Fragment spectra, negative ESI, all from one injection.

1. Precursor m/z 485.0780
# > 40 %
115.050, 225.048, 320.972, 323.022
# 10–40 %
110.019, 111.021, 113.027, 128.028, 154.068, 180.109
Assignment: Neutral losses: C6H10O5 to 323.022. Fragments with one fitting formula: 115.050 C4H7N2O2-. It comes off at 7.1 min.

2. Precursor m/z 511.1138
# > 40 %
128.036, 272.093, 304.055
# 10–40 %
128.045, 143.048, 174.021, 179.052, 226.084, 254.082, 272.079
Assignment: Candidate ion formulas, none certain: C20H23N4O10S- (score 0.14, explains 100%). It comes off at 7.1 min.

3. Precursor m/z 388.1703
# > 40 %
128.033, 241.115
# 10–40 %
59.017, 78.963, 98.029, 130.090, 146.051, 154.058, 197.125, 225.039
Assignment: Tentative composition C16H26N3O8-. It comes off at 7.1 min.

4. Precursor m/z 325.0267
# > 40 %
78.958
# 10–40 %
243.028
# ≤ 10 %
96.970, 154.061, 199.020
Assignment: Reads as inorganic or metal-containing ion. It comes off at 7.2 min.

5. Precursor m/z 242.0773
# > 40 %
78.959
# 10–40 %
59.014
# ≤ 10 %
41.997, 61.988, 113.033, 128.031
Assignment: Tentative composition C9H12N3O5-. Some main peaks are unassigned, so the spectrum may be mixed. It comes off at 7.2 min.

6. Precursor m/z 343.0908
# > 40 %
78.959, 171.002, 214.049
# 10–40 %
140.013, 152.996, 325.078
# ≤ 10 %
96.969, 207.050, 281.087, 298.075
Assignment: Likely formula C10H21N2O9P ([M-H]-, ion C10H20N2O9P-). Likely class: Carboxylic acids and derivatives. It comes off at 7.2 min.
Assigned peaks: 325.078: C10H18N2O8P- | 214.049: C5H13NO6P- | 152.996: C3H6O5P- | 96.969: H2O4P- | 78.959: O3P-
Structure candidates for C10H21N2O9P [M-H]-, most likely first: NC(CCC(=O)NCCOP(=O)(O)OCC(O)CO)C(=O)O (in silico) (20%) | NC(=O)CCC(NCCOP(=O)(O)OCC(O)CO)C(=O)O (in silico) (3%) | none of these (77%)

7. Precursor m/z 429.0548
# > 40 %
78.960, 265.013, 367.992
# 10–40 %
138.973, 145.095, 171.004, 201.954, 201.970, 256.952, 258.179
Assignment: Likely formula C11H20N4O10P2 ([M-H]-, ion C11H19N4O10P2-). This scan alone may not settle the call. The spectrum may be mixed. It comes off at 7.2 min.
Assigned peaks: 367.992: C10H12NO10P2- | 171.004: C5H3N2O5- | 78.960: O3P-
Structure candidates for C11H20N4O10P2 [M-H]-, most likely first: NCCOP(=O)(O)OP(=O)(O)OCC1OC(n2ccc(N)nc2=O)CC1O (26%) | NCCOP(=O)(O)OP(=O)(O)OCC1CC(O)C(n2ccc(N)nc2=O)O1 (in silico) (6%) | none of these (68%)

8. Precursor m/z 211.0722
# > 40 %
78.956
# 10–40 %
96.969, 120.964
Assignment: Composition C9H11N2O4-; not identified further. This ion alone may not settle the call. Some main peaks are unassigned, so the spectrum may be mixed. The spectrum may be mixed. It comes off at 7.2 min.

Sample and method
Organism or sample type: Homo sapiens
Mass spectrometer: ABI Sciex 6600 TripleTOF
Strain: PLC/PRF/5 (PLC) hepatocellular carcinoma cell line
Genotype: circLARP2 knockout
Material: Cultured cells
Sample: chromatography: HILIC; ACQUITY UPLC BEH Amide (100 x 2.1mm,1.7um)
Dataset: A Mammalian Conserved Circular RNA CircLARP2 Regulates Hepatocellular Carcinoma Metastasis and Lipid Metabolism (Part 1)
